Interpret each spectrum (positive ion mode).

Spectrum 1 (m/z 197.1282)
strong (>30%): 126.955 134.096 [C9H12N+ (CH5NO2 lost)] 144.966
medium (5-30%): 53.940 84.081 [C5H10N+] 86.973 130.086 [C6H12NO2+ (C4H5N lost)] 133.950 151.960 156.966 174.986 197.129 [precursor]
weak (<5%): 105.955 132.045 135.100
Tentative composition C10H17N2O2+. Confidence 0.84. Elutes at 1.1 min.

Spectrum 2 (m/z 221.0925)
strong (>30%): 158.060 [C10H8NO+ (CH5NO2 lost)] 175.087 [C10H11N2O+ (CH2O2 lost)]
medium (5-30%): 90.976 130.065 [C9H8N+ (C2H5NO3 lost)] 132.045 [C8H6NO+ (C3H7NO2 lost)] 157.076 [C10H9N2+ (CH2O2 + H2O lost)] 221.092 [precursor]
weak (<5%): 71.064 82.871 119.049 174.984 176.090 204.066
Tentatively Oxindolylalanine, NC(CC1C(=O)Nc2ccccc21)C(=O)O (C11H12N2O3, [M+H]+). Likely class: Indoles and derivatives. Confidence 0.64. Elutes at 1.1 min.
Possible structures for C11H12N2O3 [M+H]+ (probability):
- Oxindolylalanine, NC(CC1C(=O)Nc2ccccc21)C(=O)O, p=64%
- O=C(O)C1CC2c3ccccc3NOC2N1, p=4%
- 2-(3-amino-2-oxo-3,4-dihydro-1H-quinolin-4-yl)acetic acid, NC1C(=O)Nc2ccccc2C1CC(=O)O, p=4%
- O=C(O)C1CC2(O)c3ccccc3NC2N1, p=3%
- something else, p=25%

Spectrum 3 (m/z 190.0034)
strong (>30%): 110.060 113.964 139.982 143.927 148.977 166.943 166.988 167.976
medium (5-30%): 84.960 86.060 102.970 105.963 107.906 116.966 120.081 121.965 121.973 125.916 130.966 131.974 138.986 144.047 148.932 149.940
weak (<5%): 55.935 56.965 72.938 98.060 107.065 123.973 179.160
Likely inorganic or metal-containing ion. Confidence 0.80. Elutes at 0.9 min.

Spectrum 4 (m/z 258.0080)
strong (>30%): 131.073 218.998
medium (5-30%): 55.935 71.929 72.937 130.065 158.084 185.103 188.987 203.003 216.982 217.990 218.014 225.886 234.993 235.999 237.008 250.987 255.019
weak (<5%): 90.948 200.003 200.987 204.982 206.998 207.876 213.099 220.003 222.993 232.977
Tentative formulas, best first: C11H10Cl2NO2+ (50% of fragment height). Under C11H10Cl2NO2+: peaks explained: 218.998 C9H9Cl2O2+, 216.982 C9H7Cl2O2+, 203.003 C9H9Cl2O+, 200.003 C9H8Cl2N+, 188.987 C8H7Cl2O+, 130.065 C9H8N+. Elutes at 1.0 min.

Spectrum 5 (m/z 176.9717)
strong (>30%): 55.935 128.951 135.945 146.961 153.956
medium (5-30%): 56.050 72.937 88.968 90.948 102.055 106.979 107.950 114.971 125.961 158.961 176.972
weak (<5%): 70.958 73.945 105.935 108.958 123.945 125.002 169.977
Likely inorganic or metal-containing ion. Confidence 0.80. Elutes at 1.1 min.

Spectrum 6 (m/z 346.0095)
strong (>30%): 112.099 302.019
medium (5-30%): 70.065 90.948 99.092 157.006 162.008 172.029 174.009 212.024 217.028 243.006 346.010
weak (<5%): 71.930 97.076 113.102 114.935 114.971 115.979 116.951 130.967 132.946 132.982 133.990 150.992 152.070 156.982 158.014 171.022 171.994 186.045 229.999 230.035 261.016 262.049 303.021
By mass alone: 99.092 C5H11N2+, 70.065 C4H8N+. Elutes at 1.0 min.

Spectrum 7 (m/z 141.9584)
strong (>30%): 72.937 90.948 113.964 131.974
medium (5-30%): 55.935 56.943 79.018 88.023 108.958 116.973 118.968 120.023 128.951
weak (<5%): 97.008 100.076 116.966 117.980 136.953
Likely inorganic or metal-containing ion. Confidence 0.80. Elutes at 0.9 min.

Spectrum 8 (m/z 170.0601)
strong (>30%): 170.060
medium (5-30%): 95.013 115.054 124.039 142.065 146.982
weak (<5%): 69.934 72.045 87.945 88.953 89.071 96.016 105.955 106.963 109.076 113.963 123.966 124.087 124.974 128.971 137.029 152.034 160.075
The ion is C11H8NO+. A better scan would help confirm this. Elutes at 1.0 min.

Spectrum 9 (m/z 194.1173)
strong (>30%): 135.044 [C8H7O2+ (C3H9N lost)] 194.117 [precursor]
medium (5-30%): 58.066 [C3H8N+]
weak (<5%): 89.060 107.049 [C7H7O+ (C4H9NO lost)] 109.958 128.951 134.060 [C8H8NO+ (C3H8O lost)] 136.048 146.961 162.055 176.972
Likely formula C11H16NO2 ([M]+, ion C11H16NO2+). Confidence 0.87. Elutes at 1.1 min.
Possible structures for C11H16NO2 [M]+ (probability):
- (4-carboxyphenyl)methyl-trimethylazanium, C[N+](C)(C)Cc1ccc(C(=O)O)cc1, p=55%
- (3-carboxyphenyl)methyl-trimethylazanium, C[N+](C)(C)Cc1cccc(C(=O)O)c1, p=6%
- something else, p=39%

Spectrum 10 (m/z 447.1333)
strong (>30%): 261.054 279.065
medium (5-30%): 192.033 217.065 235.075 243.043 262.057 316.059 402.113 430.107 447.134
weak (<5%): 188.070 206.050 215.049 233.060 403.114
Precursor loses NH3 to 430.107. Tentative formulas, best first: C20H23N4O6S+ (97% of fragment height). Under C20H23N4O6S+: peaks explained: 430.107 C20H20N3O6S+, 402.113 C19H20N3O5S+, 192.033 C6H10NO4S+, 188.070 C11H10NO2+. Elutes at 1.1 min.

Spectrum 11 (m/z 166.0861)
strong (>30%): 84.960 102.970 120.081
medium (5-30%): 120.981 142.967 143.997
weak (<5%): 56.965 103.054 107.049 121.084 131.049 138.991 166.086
The ion is C9H12NO2+. Some main peaks are unassigned, so the spectrum may be mixed. Elutes at 1.1 min.

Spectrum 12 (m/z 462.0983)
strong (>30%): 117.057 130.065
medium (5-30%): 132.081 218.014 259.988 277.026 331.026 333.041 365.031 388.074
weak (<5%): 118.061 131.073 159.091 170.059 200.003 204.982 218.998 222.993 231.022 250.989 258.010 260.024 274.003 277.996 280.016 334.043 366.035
By mass alone: 132.081 C9H10N+, 130.065 C9H8N+. Elutes at 1.1 min.

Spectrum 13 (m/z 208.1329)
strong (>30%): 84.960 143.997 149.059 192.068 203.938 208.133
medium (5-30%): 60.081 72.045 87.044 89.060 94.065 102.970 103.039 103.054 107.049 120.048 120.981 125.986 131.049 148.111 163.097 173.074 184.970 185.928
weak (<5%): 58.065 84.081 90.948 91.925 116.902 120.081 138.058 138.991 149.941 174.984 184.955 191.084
Tentative composition C12H18NO2+. Some main peaks are unassigned, so the spectrum may be mixed. Elutes at 0.9 min.

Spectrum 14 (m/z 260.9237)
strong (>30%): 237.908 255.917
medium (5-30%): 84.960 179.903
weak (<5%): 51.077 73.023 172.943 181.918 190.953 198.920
Likely inorganic or metal-containing ion. Confidence 0.80. Elutes at 0.9 min.

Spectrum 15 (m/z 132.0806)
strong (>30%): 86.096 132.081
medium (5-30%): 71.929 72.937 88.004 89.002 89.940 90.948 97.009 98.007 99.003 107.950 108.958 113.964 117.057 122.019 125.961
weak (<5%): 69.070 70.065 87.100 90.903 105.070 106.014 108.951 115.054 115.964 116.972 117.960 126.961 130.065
Tentative composition C9H10N+. Some main peaks are unassigned, so the spectrum may be mixed. Elutes at 1.1 min.

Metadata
Species: Homo sapiens
Acquired on: Q Exactive
Preparation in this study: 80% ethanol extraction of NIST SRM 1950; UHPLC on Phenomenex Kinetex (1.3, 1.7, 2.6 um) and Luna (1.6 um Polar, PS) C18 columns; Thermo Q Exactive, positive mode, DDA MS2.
Method: Luna 1.6 um C18 PS
Extract: 80% ethanol
Material: serum (NIST SRM 1950)
Dose: dilution factor 1
Title: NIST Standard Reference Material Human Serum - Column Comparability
Tags: GNPS, NIST, Serum, Chromatography
